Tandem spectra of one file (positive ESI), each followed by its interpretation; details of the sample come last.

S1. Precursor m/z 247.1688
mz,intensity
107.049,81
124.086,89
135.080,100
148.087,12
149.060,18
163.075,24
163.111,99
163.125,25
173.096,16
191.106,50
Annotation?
The ion at 124.086 would be the monomer if this is a proton-bound dimer. Precursor loses C4H8 to 191.106. By mass alone: 163.111 C11H15O+, 135.080 C9H11O+, 107.049 C7H7O+. Observed at 883 s.

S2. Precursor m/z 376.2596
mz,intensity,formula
209.128,16,C11H17N2O2+
218.129,6,C14H18O2+•
263.870,4,
275.173,8,
292.201,22,C16H26N3O2+ from *Nc1cc(NC(=O)C(C)(C)C)cc(NC(=O)C(C)(C)C)c1
293.185,23,C16H25N2O3+ loss of C5H9N
296.880,3,
302.186,51,C17H24N3O2+ loss of C4H10O
358.249,4,C21H32N3O2+ loss of H2O
376.259,100,precursor
Identity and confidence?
Likely CC(C)(C)C(=O)Nc1cc(NC(=O)C(C)(C)C)cc(NC(=O)C(C)(C)C)c1 (C21H33N3O3, [M+H]+). Observed at 880 s.
Possible structures for C21H33N3O3 [M+H]+ (probability): CC(C)(C)C(=O)Nc1cc(NC(=O)C(C)(C)C)cc(NC(=O)C(C)(C)C)c1 0.74 | not listed 0.26

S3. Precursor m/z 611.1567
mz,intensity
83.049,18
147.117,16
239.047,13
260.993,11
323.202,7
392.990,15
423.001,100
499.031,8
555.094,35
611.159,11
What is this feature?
By mass alone: 147.117 C11H15+, 83.049 C5H7O+. Observed at 873 s.

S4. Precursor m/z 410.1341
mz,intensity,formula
156.165,5,
183.165,6,
197.042,7,
201.046,13,
213.039,7,
219.057,100,C12H12O2P+
224.237,5,
336.061,9,
337.044,87,C19H14O2PS+ loss of C4H11N
379.264,5,
Annotation?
Ion formula probably C23H25NO2PS+. Observed at 871 s.

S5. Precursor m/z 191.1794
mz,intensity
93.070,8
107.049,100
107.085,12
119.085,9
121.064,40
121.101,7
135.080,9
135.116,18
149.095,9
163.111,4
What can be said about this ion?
Ion formula probably C14H23+. This spectrum alone may not be enough to confirm it. Much of the strong signal is not assigned to this ion. Observed at 877 s.

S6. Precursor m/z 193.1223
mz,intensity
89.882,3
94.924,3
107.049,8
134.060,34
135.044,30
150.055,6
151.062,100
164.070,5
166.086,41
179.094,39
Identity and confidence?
The ion is C12H17O2+. Much of the strong signal is not assigned to this ion. Observed at 876 s.

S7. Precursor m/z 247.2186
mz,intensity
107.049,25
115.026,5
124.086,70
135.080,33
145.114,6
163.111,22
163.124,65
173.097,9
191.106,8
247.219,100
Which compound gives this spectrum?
Ion formula probably C14H32OP+. This scan alone may not settle the call. Observed at 882 s.

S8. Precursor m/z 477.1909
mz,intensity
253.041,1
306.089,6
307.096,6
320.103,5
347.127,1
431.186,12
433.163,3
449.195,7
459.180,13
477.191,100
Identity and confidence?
Precursor loses CO to 449.195. Candidate ion formulas, none certain: C23H34NaO7S+ (86% of fragment height). Observed at 874 s.

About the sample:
Organism: Sorghum bicolor
Instrument: Orbitrap Fusion
Strain: accession PI56
Material: root
Method: HSS T3 reversed-phase LC, positive ESI, Orbitrap Fusion
Study: Sorghum Root Metabolomics
MassIVE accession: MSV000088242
